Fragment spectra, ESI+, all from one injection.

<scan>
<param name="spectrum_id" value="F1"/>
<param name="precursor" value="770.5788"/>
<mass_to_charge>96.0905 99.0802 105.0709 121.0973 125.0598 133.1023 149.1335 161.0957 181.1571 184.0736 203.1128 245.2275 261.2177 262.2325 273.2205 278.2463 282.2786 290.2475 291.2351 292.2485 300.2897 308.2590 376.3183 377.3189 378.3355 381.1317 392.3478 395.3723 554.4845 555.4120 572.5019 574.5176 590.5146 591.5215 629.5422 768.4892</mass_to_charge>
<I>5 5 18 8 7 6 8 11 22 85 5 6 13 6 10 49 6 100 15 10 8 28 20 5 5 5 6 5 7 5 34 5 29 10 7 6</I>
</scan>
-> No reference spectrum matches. No confident formula. Neutral losses: C6H12O6 to 590.5146. Low-mass fragments fit 149.1335 C11H17+, 133.1023 C10H13+, 105.0709 C8H9+. It comes off at 8.7 min.

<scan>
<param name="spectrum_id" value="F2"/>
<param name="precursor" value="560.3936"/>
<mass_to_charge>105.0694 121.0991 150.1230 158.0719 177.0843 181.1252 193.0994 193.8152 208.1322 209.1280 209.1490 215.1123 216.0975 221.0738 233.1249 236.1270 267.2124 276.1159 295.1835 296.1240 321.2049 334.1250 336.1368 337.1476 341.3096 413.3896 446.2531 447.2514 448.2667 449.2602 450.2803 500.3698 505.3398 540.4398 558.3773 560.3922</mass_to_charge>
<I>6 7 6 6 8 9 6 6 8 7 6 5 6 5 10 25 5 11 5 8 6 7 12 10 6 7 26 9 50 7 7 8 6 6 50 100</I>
<annotation>"C8H9+" "" "" "" "" "" "" "" "" "" "" "" "" "" "" "" "C20H27+" "" "" "" "" "C15H21NNaO6+" "" "" "" "" "C23H37NNaO6+" "" "C23H39NNaO6+" "" "C23H41NNaO6+" "C29H51NNaO4+ (loss of C2H4O2)" "" "" "" "C31H55NNaO6+ (precursor)"</annotation>
</scan>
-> C31H55NNaO6+; most likely C31H55NO6 as [M+Na]+. No structure assigned. A better scan would help confirm this. (p = 0.78). It comes off at 8.3 min.

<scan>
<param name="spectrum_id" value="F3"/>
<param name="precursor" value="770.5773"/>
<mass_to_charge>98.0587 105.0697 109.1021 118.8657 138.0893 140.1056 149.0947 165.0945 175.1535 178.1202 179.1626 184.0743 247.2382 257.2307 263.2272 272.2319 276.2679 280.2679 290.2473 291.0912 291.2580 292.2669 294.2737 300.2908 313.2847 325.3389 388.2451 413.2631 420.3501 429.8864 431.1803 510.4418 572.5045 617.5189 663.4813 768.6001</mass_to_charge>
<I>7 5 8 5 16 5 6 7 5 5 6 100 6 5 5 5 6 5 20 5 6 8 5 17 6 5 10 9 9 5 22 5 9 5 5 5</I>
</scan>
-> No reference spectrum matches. No confident formula. Low-mass fragments fit 109.1021 C8H13+, 105.0697 C8H9+. It comes off at 8.5 min.

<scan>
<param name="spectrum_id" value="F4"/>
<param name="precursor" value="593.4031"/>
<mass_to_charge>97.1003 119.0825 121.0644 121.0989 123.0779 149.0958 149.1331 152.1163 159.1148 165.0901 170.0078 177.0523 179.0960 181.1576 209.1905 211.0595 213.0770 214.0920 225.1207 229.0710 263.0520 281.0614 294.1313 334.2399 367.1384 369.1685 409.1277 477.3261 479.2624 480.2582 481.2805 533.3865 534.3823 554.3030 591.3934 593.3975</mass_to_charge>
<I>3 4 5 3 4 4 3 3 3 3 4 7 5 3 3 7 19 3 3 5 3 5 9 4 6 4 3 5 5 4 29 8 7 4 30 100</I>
<annotation>"C7H13+" "" "C8H9O+" "" "C6H12NaO+" "C10H13O+" "C11H17+" "" "" "C10H13O2+" "" "C8H10NaO3+" "" "" "C14H25O+" "C10H11O5+" "C10H13O5+" "" "" "C10H13O6+" "" "" "" "" "C16H24NaO8+" "" "" "" "C24H40NaO8+" "" "C24H42NaO8+" "C32H53O6+ (loss of H5NaO2)" "" "" "" ""</annotation>
</scan>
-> The ion is C32H58NaO8+. A better scan would help confirm this. (p = 0.91). It comes off at 8.7 min.

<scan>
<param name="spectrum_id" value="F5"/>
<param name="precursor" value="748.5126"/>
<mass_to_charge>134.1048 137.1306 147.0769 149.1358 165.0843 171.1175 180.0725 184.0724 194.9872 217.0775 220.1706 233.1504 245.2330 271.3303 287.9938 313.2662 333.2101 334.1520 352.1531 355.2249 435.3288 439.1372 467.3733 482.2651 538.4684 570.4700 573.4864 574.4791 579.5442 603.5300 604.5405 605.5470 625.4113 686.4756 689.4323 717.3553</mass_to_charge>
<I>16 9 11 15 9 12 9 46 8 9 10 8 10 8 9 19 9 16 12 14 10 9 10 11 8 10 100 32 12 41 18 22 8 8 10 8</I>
<annotation>"" "" "" "" "" "C13H15+" "" "C5H15NO4P+" "" "" "C14H22NO+" "" "" "" "" "" "" "" "" "" "C23H47O7+" "" "C28H51O5+" "" "" "C33H64NO6+" "C37H65O4+" "" "" "" "" "" "C31H62O10P+" "C37H69NO8P+ (loss of C2H6O2)" "" ""</annotation>
</scan>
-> Likely the lipid PS 33:1 (C39H74NO10P, [M+H]+). (p = 0.74). It comes off at 8.2 min.

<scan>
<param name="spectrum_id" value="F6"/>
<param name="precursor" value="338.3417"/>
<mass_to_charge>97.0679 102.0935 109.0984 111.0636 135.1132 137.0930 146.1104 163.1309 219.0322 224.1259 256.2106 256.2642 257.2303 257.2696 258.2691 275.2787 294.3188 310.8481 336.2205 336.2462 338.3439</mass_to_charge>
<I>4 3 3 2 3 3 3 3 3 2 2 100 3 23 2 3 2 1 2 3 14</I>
<annotation>"" "" "" "" "" "" "" "" "" "" "" "C16H34NO+ (loss of C6H10)" "" "" "" "" "" "" "" "" "C22H44NO+ (precursor)"</annotation>
</scan>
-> Tentatively N-cyclohexylhexadecanamide, CCCCCCCCCCCCCCCC(=O)NC1CCCCC1 or a related isomer (C22H43NO, [M+H]+). A better scan would help confirm this. (p = 0.67). It comes off at 8.3 min.
Candidates for C22H43NO [M+H]+, with the chance of each: N-cyclohexylhexadecanamide, CCCCCCCCCCCCCCCC(=O)NC1CCCCC1 0.67; something else 0.33

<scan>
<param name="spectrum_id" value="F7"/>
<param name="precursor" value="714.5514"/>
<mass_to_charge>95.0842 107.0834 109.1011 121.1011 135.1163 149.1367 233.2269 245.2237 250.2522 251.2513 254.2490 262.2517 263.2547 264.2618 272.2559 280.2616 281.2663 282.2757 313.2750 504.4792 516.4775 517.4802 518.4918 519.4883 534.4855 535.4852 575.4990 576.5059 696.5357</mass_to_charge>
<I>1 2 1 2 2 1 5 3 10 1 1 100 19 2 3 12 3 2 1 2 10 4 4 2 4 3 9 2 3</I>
<annotation>"" "" "" "" "" "" "C17H29+" "" "C17H32N+" "" "" "C18H32N+" "" "" "" "C18H34NO+" "" "" "" "" "C34H62NO2+" "" "" "" "C34H64NO3+" "" "C37H67O4+" "" ""</annotation>
</scan>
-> Tentatively the lipid HexCer 34:2;O3 (C40H75NO9, [M+H]+). (p = 0.53). It comes off at 8.6 min.

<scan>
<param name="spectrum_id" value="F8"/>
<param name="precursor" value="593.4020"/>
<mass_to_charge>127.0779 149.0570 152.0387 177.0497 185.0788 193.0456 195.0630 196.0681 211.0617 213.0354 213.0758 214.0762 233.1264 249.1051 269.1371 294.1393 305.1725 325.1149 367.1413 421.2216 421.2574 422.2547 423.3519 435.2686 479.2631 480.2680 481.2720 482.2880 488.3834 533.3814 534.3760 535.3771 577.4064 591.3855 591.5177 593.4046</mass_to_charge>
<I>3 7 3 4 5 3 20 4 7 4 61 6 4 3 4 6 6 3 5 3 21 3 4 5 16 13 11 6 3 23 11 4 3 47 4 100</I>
<annotation>"" "C7H10NaO2+" "" "" "C7H14NaO4+" "C8H10NaO4+" "C8H12NaO4+" "" "C10H11O5+" "C7H10NaO6+" "C10H13O5+" "" "" "" "" "" "" "" "" "C21H34NaO7+" "C22H38NaO6+" "" "" "C23H40NaO6+" "C24H40NaO8+" "" "" "" "" "C30H54NaO6+ (loss of C2H4O2)" "" "" "" "" "" "C32H58NaO8+ (precursor)"</annotation>
</scan>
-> Tentatively tris(2-ethylhexyl) 2-acetyloxypropane-1,2,3-tricarboxylate, CCCCC(CC)COC(=O)CC(CC(=O)OCC(CC)CCCC)(OC(C)=O)C(=O)OCC(CC)CCCC (C32H58O8, [M+Na]+). (p = 0.55). It comes off at 8.7 min.
Candidates for C32H58O8 [M+Na]+, with the chance of each: tris(2-ethylhexyl) 2-acetyloxypropane-1,2,3-tricarboxylate, CCCCC(CC)COC(=O)CC(CC(=O)OCC(CC)CCCC)(OC(C)=O)C(=O)OCC(CC)CCCC 0.55; CC(=O)OC(CC(=O)OCCCCCC(C)C)(CC(=O)OCCCCCC(C)C)C(=O)OCCCCCC(C)C 0.06; something else 0.39

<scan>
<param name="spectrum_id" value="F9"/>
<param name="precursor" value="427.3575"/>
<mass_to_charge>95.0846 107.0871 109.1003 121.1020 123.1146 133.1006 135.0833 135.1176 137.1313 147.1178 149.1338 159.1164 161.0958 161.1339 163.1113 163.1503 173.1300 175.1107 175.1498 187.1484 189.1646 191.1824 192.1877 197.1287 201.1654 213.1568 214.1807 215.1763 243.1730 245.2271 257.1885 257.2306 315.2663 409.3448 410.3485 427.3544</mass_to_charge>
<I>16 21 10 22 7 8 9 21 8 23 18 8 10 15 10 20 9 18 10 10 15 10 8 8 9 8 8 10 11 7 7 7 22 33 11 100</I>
<annotation>"C7H11+" "" "C8H13+" "C9H13+" "" "C10H13+" "" "C10H15+" "C10H17+" "C11H15+" "" "C12H15+" "C11H13O+" "" "C11H15O+" "" "" "C12H15O+" "" "C14H19+" "C14H21+" "" "" "" "" "" "" "" "C17H23O+" "C18H29+" "C18H25O+" "" "C22H35O+" "C29H45O+ (loss of H2O)" "" "C29H47O2+ (precursor)"</annotation>
</scan>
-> Best ion formula, uncertain: C29H47O2+. (p = 0.85). It comes off at 8.3 min.

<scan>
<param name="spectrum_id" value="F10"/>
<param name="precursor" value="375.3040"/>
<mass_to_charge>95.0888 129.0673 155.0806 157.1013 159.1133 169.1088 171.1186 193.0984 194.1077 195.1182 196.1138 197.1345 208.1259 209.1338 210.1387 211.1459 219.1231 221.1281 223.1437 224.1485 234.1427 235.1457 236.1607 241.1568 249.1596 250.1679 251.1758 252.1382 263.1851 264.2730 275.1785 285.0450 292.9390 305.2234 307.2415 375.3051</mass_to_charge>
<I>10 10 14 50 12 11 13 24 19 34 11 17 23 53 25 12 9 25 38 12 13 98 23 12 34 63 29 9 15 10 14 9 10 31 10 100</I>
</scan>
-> Best ion formula, uncertain: C28H39+. This ion alone may not settle the call. Much of the strong signal is not assigned to this ion. It comes off at 8.0 min.

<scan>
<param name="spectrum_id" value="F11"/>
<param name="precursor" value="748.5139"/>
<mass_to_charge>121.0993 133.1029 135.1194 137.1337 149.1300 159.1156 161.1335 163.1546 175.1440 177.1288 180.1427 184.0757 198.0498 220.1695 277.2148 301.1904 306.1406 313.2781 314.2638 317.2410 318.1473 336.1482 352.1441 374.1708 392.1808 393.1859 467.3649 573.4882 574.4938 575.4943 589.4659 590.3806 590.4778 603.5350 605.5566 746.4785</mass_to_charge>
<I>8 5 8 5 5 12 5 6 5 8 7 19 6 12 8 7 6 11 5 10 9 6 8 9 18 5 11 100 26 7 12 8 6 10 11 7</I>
<annotation>"" "" "" "C10H17+" "" "C12H15+" "C12H17+" "" "" "" "" "C12H10NO+" "" "C14H22NO+" "C18H29O2+" "C16H30O3P+" "" "" "" "" "" "" "" "C17H29NO6P+" "" "" "C28H52O3P+" "C37H65O4+" "" "" "" "C30H57NO8P+" "C36H64NO5+" "" "" ""</annotation>
</scan>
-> C39H75NO10P+; most likely C39H71O10P as [M+NH4]+. No structure assigned. Class: Glycerophospholipids. (p = 0.75). It comes off at 8.2 min.

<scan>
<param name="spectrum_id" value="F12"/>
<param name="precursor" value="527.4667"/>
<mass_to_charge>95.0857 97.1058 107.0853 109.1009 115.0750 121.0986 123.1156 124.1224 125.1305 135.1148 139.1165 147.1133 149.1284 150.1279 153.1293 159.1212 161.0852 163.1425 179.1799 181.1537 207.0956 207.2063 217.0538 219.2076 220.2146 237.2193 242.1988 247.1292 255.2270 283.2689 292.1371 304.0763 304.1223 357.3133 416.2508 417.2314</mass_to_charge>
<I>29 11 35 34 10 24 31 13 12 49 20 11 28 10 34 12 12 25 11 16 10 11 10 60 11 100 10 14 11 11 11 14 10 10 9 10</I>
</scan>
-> Best ion formula, uncertain: C32H63O5+. Much of the strong signal is not assigned to this ion. It comes off at 8.7 min.

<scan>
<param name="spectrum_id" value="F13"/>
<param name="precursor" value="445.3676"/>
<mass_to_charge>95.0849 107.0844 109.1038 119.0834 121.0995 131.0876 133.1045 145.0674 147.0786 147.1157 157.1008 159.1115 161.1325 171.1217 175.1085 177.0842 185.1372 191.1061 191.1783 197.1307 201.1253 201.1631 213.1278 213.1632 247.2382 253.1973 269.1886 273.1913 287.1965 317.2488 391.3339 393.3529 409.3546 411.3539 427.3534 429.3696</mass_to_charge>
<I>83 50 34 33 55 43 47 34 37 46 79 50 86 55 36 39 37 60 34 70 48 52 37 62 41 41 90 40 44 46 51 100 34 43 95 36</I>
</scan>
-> Best ion formula, uncertain: C29H49O3+. It comes off at 8.4 min.

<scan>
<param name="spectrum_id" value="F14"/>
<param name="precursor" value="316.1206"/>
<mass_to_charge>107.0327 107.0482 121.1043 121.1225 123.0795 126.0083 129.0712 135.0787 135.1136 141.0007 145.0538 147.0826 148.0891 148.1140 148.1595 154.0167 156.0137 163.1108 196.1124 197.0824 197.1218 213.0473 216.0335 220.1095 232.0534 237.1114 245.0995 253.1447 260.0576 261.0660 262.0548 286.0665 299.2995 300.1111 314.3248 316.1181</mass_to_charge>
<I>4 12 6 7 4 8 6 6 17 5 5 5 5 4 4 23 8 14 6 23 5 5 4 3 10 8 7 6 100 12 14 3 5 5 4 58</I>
<annotation>"" "C7H7O+" "" "" "C8H11O+" "" "" "" "" "" "C6H10ClN2+" "" "" "" "" "C6H5ClN3+ (piece *n1nc2ccc(Cl)cc2n1)" "" "C11H15O+ (piece *c1cc(C)cc(C(C)(C)C)c1O)" "C14H14N+" "C10H14ClN2+" "" "C14H10Cl+" "" "" "C13H11ClNO+ (loss of C4H8N2)" "" "" "" "C13H11ClN3O+ (piece *c1cc(C)cc(-n2nc3ccc(Cl)cc3n2)c1O)" "" "" "" "" "" "" "C17H19ClN3O+ (precursor)"</annotation>
</scan>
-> Likely Bumetrizole, Cc1cc(-n2nc3ccc(Cl)cc3n2)c(O)c(C(C)(C)C)c1 (C17H18ClN3O, [M+H]+). Class: Azoles. (p = 0.82). It comes off at 8.2 min.
Candidates for C17H18ClN3O [M+H]+, with the chance of each: Bumetrizole, Cc1cc(-n2nc3ccc(Cl)cc3n2)c(O)c(C(C)(C)C)c1 0.82; something else 0.18

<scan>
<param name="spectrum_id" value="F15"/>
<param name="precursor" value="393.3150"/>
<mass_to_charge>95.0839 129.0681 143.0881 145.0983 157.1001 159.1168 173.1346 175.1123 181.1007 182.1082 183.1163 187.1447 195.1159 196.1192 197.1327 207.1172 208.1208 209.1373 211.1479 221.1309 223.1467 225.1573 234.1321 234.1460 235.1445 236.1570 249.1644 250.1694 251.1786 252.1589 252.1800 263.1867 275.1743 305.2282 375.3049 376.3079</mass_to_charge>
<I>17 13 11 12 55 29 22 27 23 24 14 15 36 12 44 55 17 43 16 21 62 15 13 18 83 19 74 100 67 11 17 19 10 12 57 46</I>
<annotation>"" "" "" "" "C12H13+" "C12H15+" "" "C12H15O+" "C14H13+" "" "C14H15+" "" "C15H15+" "" "C15H17+" "C16H15+" "" "" "C16H19+" "C17H17+" "C17H19+" "" "" "" "" "" "C19H21+" "" "C19H23+" "" "" "" "" "C23H29+ (loss of C5H12O)" "C28H39+ (loss of H2O)" ""</annotation>
</scan>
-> Best ion formula, uncertain: C28H41O+. (p = 0.86). It comes off at 8.0 min.

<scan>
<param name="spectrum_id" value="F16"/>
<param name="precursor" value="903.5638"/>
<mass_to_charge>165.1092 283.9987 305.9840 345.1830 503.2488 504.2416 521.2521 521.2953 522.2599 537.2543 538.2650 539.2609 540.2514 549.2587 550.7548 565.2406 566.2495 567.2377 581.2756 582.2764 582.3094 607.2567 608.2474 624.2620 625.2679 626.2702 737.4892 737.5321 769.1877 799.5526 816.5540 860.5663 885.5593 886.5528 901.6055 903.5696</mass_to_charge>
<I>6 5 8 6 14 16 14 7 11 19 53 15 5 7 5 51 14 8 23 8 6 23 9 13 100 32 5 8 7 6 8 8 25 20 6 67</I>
<annotation>"" "" "" "" "C25H35N4O7+" "" "" "" "" "" "" "" "" "" "" "C33H33N4O5+" "C35H36NO6+" "C35H35O7+" "C34H37N4O5+" "" "C39H40N3O2+" "C35H35N4O6+" "" "" "C35H37N4O7+" "" "" "" "" "" "" "" "C55H73N4O6+ (loss of H2O)" "" "" "C55H75N4O7+ (precursor)"</annotation>
</scan>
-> Best ion formula, uncertain: C55H75N4O7+. This spectrum alone may not be enough to confirm it. (p = 0.64). It comes off at 8.7 min.
Candidates for C55H74N4O7 [M+H]+, with the chance of each: C=Cc1c(C)c2cc3nc(c4c5nc(cc6[nH]c(cc1[nH]2)c(C)c6CC)C(C)=C5C(=O)OC4(O)C(=O)OC)C(CCC(=O)OCC=C(C)CCCC(C)CCCC(C)CCCC(C)C)C3C 0.10; something else 0.90

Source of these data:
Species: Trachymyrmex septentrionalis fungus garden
Acquired on: maXis
Preparation in this study: Fungus gardens extracted with dichloromethane:methanol 2:1; UltiMate 3000 UPLC, Kinetex C18 1.7 um 50x2.1 mm column, maXis Q-TOF, ESI positive.
Material: fungus garden
Method: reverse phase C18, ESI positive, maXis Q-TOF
Latitude and longitude as deposited: 34.41 N, 78.98 W
Extract: dichloromethane-methanol 2:1
Project: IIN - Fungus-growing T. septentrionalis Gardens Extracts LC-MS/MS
